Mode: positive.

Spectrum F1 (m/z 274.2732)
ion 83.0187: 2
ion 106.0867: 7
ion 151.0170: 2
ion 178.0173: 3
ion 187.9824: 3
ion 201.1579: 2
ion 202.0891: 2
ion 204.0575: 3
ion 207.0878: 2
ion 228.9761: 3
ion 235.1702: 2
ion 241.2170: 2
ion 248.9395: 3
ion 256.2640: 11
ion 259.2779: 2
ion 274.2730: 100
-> Best ion formula, uncertain: C16H36NO2+. Elutes at 4.6 min.

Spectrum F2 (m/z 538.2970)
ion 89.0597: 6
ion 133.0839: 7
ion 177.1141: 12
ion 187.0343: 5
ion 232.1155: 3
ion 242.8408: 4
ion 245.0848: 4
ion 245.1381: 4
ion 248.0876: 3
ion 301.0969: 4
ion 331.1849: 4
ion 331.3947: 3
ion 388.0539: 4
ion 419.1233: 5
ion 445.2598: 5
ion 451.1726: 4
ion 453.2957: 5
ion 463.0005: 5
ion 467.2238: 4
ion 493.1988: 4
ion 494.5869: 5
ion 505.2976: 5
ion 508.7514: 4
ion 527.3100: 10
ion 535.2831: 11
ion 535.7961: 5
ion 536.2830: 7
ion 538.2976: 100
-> Best ion formula, uncertain: C26H45NNaO9+. This ion alone may not settle the call. Elutes at 3.3 min.

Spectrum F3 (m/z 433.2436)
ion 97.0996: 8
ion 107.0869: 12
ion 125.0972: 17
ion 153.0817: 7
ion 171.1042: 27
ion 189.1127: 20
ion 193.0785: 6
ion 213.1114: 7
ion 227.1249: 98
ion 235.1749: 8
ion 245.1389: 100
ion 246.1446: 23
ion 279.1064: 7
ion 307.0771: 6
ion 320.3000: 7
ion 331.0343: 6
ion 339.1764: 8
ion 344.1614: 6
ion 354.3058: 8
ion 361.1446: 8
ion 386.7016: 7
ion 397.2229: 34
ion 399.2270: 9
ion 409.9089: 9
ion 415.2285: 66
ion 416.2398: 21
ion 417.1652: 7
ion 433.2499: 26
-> Best ion formula, uncertain: C21H37O9+. This scan alone may not settle the call. Elutes at 4.2 min.

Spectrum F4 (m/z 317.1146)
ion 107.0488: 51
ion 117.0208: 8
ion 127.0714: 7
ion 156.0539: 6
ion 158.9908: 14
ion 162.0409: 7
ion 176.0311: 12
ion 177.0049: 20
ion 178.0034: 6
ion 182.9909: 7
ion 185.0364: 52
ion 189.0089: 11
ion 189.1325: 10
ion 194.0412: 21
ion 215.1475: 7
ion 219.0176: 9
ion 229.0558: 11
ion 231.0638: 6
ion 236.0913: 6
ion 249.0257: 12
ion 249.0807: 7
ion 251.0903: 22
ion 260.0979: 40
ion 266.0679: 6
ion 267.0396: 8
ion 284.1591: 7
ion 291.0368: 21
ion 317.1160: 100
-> Best ion formula, uncertain: C19H18NaO3+. This ion alone may not settle the call. Elutes at 3.5 min.

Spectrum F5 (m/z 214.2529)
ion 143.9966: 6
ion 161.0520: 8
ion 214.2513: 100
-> Best ion formula, uncertain: C14H32N+. This scan alone may not settle the call. Elutes at 5.2 min.

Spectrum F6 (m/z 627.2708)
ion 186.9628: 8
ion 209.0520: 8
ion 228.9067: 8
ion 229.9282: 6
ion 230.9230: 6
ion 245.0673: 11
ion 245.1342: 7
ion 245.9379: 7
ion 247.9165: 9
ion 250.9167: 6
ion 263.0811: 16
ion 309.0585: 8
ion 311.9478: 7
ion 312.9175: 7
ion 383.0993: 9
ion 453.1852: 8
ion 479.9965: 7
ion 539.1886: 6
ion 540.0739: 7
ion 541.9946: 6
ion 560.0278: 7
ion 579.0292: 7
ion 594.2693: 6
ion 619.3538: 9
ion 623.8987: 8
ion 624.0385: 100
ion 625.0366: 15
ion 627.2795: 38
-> Best ion formula, uncertain: C36H39N2O8+. This ion alone may not settle the call. Some main peaks are unassigned, so the spectrum may be mixed. Elutes at 4.9 min.

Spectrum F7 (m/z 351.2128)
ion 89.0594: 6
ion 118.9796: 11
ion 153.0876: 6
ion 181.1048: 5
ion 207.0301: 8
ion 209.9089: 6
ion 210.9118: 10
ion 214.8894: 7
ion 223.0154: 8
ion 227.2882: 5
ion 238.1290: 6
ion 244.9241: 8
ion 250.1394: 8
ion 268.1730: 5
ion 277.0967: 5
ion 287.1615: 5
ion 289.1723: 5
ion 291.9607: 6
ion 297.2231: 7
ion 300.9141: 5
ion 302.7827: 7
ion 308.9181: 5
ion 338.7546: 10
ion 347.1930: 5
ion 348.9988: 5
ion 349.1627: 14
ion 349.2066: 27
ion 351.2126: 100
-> Best ion formula, uncertain: C18H32NaO5+. This scan alone may not settle the call. Elutes at 3.6 min.

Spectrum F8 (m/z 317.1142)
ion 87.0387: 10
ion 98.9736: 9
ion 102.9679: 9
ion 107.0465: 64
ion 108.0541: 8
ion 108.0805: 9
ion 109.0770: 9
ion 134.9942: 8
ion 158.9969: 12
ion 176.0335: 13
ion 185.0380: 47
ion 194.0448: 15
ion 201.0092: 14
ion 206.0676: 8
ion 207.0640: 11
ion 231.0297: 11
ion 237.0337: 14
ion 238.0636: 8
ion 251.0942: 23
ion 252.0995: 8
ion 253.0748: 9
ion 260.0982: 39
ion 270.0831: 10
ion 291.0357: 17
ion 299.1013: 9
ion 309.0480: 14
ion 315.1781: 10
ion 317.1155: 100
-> Best ion formula, uncertain: C19H18NaO3+. This ion alone may not settle the call. Elutes at 3.5 min.

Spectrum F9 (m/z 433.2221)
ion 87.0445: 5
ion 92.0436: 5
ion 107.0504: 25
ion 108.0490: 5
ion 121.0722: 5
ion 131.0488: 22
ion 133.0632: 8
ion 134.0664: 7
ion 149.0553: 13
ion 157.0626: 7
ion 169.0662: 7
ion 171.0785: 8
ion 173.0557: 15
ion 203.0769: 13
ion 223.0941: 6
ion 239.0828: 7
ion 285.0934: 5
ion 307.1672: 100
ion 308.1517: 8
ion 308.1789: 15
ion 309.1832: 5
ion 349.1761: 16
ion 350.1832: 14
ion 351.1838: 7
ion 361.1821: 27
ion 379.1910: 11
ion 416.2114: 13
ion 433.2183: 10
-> The ion is C24H33O7+. This scan alone may not settle the call. Elutes at 3.5 min.

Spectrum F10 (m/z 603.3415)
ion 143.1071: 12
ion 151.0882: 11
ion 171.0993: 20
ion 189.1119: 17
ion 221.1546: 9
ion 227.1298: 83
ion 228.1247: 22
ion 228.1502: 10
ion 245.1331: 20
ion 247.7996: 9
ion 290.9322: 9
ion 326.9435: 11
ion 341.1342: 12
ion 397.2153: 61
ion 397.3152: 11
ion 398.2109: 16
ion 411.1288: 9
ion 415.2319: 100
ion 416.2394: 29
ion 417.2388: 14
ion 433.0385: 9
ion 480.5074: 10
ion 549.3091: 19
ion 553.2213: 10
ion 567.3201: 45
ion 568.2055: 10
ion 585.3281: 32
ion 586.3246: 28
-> Best ion formula, uncertain: C31H47N4O8+. This scan alone may not settle the call. Confidence 0.68. Elutes at 5.1 min.
Peaks: 143.1071: C8H15O2+; 189.1119: C9H17O4+; 228.1247: C14H16N2O+•; 245.1331: C19H17+; 341.1342: C15H21N2O7+; 397.2153: C28H29O2+; 397.3152: C21H41N4O3+; 416.2394: C19H34N3O7+; 585.3281: C31H45N4O7+

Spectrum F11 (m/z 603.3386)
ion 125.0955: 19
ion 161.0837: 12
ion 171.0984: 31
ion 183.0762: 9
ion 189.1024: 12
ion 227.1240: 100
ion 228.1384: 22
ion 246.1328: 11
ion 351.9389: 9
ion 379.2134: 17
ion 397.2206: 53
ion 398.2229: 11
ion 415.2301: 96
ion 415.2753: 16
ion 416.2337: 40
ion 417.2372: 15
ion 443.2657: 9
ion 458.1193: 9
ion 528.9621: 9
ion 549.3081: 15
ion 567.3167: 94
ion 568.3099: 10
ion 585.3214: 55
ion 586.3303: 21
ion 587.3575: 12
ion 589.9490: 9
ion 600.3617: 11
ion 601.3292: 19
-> Best ion formula, uncertain: C30H51O12+. This ion alone may not settle the call. Elutes at 5.1 min.

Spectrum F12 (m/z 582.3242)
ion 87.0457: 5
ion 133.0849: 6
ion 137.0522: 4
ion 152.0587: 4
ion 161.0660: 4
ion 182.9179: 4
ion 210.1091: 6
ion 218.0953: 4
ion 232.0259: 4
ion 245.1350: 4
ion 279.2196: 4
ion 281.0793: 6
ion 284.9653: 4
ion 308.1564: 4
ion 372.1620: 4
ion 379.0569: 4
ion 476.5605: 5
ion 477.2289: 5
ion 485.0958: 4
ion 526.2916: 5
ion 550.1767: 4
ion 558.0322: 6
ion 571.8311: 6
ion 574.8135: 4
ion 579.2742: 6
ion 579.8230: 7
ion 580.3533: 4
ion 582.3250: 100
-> Best ion formula, uncertain: C28H49NNaO10+. This ion alone may not settle the call. Elutes at 3.4 min.

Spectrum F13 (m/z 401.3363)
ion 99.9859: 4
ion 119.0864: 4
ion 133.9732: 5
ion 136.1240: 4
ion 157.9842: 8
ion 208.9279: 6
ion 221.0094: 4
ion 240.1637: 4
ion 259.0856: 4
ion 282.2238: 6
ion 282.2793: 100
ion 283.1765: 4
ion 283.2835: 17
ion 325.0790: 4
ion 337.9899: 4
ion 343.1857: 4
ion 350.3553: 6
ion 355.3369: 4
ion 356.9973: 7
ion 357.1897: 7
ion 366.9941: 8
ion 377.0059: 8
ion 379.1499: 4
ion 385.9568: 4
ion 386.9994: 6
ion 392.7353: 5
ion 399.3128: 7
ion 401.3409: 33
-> [M+H]+ of C22H44N2O4; a weak lead is CCCCCCCCCCCCCCCC(=O)NCCN(CCO)CC(=O)O or something close to it. This scan alone may not settle the call. Confidence 0.52. Elutes at 5.8 min.
Peaks: 282.2793: C18H36NO+; 401.3409: C22H45N2O4+ precursor
Candidates for C22H44N2O4 [M+H]+, with the chance of each: 0.52 CCCCCCCCCCCCCCCC(=O)NCCN(CCO)CC(=O)O; 0.48 none of these

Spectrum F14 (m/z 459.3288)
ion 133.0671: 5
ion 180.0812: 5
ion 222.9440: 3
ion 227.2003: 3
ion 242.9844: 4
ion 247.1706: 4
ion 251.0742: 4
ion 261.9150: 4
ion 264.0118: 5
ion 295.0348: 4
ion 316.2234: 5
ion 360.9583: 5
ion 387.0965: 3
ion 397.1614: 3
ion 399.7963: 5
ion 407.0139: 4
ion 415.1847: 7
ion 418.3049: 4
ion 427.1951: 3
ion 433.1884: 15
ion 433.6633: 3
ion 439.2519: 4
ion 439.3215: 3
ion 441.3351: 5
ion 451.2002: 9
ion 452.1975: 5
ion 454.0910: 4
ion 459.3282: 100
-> The ion is C23H48NaO7+. This ion alone may not settle the call. Elutes at 6.1 min.

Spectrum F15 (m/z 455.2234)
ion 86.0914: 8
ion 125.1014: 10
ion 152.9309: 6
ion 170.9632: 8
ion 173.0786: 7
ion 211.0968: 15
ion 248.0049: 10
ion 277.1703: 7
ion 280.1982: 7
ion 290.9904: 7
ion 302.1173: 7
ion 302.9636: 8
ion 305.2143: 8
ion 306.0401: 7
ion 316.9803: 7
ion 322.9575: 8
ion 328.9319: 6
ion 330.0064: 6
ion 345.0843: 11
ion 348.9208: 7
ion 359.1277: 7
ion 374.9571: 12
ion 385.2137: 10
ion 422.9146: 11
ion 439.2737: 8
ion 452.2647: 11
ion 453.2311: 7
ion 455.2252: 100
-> Best ion formula, uncertain: C21H36NaO9+. This scan alone may not settle the call. Elutes at 4.1 min.

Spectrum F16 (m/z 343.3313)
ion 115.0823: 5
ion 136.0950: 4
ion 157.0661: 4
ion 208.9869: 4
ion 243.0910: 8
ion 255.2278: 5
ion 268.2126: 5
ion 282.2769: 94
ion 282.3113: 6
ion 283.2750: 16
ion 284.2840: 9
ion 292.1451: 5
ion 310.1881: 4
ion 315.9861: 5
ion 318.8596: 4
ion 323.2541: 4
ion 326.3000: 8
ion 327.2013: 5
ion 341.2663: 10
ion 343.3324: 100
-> The ion is C20H43N2O2+. This scan alone may not settle the call. Elutes at 5.6 min.

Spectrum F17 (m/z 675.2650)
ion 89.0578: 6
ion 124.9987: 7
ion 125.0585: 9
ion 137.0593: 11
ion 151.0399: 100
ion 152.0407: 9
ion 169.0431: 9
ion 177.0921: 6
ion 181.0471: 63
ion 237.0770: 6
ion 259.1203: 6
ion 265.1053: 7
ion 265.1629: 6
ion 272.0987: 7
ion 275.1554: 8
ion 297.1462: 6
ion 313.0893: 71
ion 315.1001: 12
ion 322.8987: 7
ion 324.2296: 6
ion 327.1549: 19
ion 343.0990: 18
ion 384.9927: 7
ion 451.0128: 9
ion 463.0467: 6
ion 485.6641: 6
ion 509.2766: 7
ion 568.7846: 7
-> Best ion formula, uncertain: C34H43O14+. This scan alone may not settle the call. Elutes at 3.4 min.

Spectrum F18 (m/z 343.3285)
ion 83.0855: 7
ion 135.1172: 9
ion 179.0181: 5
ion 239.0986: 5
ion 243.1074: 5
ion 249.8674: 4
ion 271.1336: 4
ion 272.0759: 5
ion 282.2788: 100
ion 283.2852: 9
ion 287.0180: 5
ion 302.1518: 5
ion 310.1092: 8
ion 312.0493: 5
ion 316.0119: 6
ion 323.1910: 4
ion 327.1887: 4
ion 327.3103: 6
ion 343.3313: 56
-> Fragments with one fitting formula: 135.1172 C10H15+, 83.0855 C6H11+. Formula: undetermined. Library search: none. Elutes at 5.7 min.

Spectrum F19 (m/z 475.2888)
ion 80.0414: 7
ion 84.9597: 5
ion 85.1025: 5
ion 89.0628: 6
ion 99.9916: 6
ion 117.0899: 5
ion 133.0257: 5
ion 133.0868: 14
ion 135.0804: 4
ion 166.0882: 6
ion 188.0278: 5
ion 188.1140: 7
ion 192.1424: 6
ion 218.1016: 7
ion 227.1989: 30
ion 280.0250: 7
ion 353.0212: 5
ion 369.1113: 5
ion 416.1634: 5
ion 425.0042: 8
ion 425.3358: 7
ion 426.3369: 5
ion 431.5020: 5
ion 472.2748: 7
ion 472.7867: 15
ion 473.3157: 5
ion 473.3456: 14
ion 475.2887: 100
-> Fragments with one fitting formula: 135.0804 C9H11O+. Formula: undetermined. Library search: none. Elutes at 6.0 min.
